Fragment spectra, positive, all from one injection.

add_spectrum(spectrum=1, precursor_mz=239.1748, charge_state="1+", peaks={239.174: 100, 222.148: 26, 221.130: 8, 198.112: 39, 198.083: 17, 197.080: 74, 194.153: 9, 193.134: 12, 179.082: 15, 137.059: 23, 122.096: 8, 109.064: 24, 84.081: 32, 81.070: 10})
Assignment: Best ion formula, uncertain: C13H23N2O2+. Another ion of the same compound would help confirm this. It comes off at 164 s.

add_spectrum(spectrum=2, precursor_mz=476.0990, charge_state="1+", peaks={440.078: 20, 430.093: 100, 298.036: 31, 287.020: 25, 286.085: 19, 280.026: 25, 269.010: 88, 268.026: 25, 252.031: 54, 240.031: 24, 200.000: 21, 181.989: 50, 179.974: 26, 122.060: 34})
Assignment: Losses from the precursor: 2 H2O to 440.078, CH2O2 to 430.093. Fragments with one fitting formula: 122.060 C7H8NO+. No confident formula. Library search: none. It comes off at 165 s.

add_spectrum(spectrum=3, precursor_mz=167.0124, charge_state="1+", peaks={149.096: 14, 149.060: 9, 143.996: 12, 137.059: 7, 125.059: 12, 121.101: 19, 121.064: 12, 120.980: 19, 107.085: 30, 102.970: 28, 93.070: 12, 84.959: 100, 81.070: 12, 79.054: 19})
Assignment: Reads as calcium adduct ion (CaC5H7N2O2+). A better scan would help confirm this. (p = 0.87). It comes off at 168 s.

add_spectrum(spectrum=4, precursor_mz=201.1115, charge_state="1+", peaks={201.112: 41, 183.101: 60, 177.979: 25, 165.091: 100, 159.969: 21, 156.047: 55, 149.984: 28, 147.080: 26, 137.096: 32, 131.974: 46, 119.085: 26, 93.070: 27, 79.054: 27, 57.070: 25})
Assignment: Ion C10H17O4+, likely [M+H]+ of C10H16O4; structure open. (p = 0.87). It comes off at 166 s.
Assigned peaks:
- 201.112 C10H17O4+ precursor
- 183.101 C10H15O3+ (H2O lost)
- 165.091 C10H13O2+ (2 H2O lost)
- 147.080 C10H11O+ (3 H2O lost)
- 137.096 C9H13O+ (CH2O2 + H2O lost)
- 119.085 C9H11+ (CH6O4 lost)
- 93.070 C7H9+
- 79.054 C6H7+
- 57.070 C4H9+

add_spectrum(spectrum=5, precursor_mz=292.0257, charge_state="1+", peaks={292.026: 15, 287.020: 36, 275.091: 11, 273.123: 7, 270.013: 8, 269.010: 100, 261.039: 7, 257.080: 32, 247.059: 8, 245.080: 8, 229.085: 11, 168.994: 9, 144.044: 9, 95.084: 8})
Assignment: No confident formula. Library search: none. It comes off at 169 s.

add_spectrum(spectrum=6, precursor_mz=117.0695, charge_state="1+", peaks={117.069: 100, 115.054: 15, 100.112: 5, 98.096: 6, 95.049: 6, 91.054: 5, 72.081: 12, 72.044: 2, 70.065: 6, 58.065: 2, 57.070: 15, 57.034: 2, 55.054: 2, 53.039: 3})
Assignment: Fragments with one fitting formula: 115.054 C9H7+, 91.054 C7H7+, 55.054 C4H7+, 53.039 C4H5+. Commonly read as 91.054 (benzyl or tropylium), though other structures fit. No confident formula. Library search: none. It comes off at 165 s.

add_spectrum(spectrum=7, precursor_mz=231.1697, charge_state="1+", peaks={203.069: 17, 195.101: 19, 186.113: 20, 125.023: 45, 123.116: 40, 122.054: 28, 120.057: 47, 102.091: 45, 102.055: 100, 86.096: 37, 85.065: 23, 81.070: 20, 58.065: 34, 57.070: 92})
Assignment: Ion C11H23N2O3+, likely [M+NH4]+ of C11H19NO3; structure open. (p = 0.73). It comes off at 170 s.
Assigned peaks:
- 186.113 C9H16NO3+ (C2H7N lost)
- 125.023 C6H5O3+
- 123.116 C9H15+
- 120.057 C8H8O+•
- 102.091 C5H12NO+
- 102.055 C4H8NO2+
- 86.096 C5H12N+
- 85.065 C5H9O+
- 81.070 C6H9+
- 58.065 C3H8N+
- 57.070 C4H9+

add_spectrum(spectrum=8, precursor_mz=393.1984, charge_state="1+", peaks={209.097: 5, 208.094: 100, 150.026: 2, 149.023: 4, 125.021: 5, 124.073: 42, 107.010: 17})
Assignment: Best ion formula, uncertain: C18H30N2NaO6+. (p = 0.88). It comes off at 172 s.
Assigned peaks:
- 208.094 C9H15NNaO3+
- 125.021 C4H6NaO3+
- 124.073 C5H11NNaO+
- 107.010 C4H4NaO2+

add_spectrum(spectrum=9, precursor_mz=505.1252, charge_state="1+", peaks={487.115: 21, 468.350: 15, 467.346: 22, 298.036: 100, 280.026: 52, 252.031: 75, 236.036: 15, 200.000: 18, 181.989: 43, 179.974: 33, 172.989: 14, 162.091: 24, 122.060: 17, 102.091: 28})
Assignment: Reads as iron adduct ion (FeC16H35NO11S+). (p = 0.71). It comes off at 166 s.

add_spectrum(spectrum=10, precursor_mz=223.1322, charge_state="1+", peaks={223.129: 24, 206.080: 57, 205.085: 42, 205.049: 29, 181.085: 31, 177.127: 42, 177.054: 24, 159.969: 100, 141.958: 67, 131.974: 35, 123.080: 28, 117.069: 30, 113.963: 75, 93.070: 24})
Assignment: Ion C13H19O3+, likely [M+H]+ of C13H18O3; structure open. It comes off at 165 s.

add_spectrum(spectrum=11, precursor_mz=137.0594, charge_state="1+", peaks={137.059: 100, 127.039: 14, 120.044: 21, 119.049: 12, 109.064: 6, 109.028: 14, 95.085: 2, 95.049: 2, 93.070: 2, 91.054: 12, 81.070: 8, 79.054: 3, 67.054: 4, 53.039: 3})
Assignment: Composition C8H9O2+; not identified further. (p = 1.00). It comes off at 168 s.
Assigned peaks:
- 137.059 C8H9O2+ precursor
- 119.049 C8H7O+ (H2O lost)
- 109.064 C7H9O+ (CO lost)
- 109.028 C6H5O2+ (C2H4 lost)
- 95.049 C6H7O+ (C2H2O lost)
- 93.070 C7H9+ (CO2 lost)
- 91.054 C7H7+ (CH2O2 lost)
- 81.070 C6H9+ (C2O2 lost)
- 79.054 C6H7+ (C2H2O2 lost)
- 67.054 C5H7+ (C3H2O2 lost)
- 53.039 C4H5+ (C4H4O2 lost)

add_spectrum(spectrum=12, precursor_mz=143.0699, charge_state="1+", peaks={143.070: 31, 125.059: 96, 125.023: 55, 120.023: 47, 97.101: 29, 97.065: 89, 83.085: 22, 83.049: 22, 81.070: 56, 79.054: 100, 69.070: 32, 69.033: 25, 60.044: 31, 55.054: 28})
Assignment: Losses from the precursor: H2O to 125.059, CH2O2 to 97.065, CH2O2 + H2O to 79.054, C2H2O3 to 69.070. Fragments with one fitting formula: 125.059 C7H9O2+, 97.065 C6H9O+, 83.085 C6H11+, 83.049 C5H7O+, 81.070 C6H9+, 79.054 C6H7+, 69.070 C5H9+, 69.033 C4H5O+, 55.054 C4H7+. No confident formula. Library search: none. It comes off at 170 s.

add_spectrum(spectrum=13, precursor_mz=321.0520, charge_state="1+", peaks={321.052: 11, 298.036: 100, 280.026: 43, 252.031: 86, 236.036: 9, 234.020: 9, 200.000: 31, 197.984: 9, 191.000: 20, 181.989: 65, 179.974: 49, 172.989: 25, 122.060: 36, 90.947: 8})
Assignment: Reads as iron adduct ion (FeC13H17N2O4+). (p = 0.72). It comes off at 165 s.

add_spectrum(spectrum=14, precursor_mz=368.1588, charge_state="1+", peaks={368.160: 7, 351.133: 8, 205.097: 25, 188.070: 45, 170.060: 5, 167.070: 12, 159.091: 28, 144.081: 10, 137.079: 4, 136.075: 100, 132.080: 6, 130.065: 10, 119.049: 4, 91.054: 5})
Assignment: Likely YW dipeptide, NC(Cc1ccc(O)cc1)C(=O)NC(Cc1c[nH]c2ccccc12)C(=O)O or a close isomer (C20H21N3O4, [M+H]+). Class: Carboxylic acids and derivatives. (p = 0.74). It comes off at 169 s.
Assigned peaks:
- 368.160 C20H22N3O4+ precursor
- 351.133 C20H19N2O4+ (NH3 lost)
- 205.097 C11H13N2O2+
- 188.070 C11H10NO2+
- 170.060 C11H8NO+
- 167.070 C9H11O3+
- 159.091 C10H11N2+
- 144.081 C10H10N+
- 136.075 C8H10NO+
- 132.080 C9H10N+
- 130.065 C9H8N+
- 119.049 C8H7O+
- 91.054 C7H7+
Candidates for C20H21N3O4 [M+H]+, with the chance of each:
- YW dipeptide, NC(Cc1ccc(O)cc1)C(=O)NC(Cc1c[nH]c2ccccc12)C(=O)O 0.74
- other 0.26

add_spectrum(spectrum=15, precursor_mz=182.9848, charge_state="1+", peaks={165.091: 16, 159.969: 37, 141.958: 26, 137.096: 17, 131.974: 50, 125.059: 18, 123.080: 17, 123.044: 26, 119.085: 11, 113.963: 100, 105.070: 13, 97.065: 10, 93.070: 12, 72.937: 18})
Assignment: Reads as iron adduct ion (FeC5H7N2O2+). A better scan would help confirm this. (p = 0.92). It comes off at 170 s.

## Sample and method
Organism: Alternaria
Mass spectrometer: Q Exactive
Study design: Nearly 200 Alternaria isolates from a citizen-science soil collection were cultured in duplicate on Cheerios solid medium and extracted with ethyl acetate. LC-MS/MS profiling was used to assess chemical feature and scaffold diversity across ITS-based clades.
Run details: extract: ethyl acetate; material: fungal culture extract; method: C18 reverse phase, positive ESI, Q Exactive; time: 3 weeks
Study: Chemical and Genetic Fungal Diversity
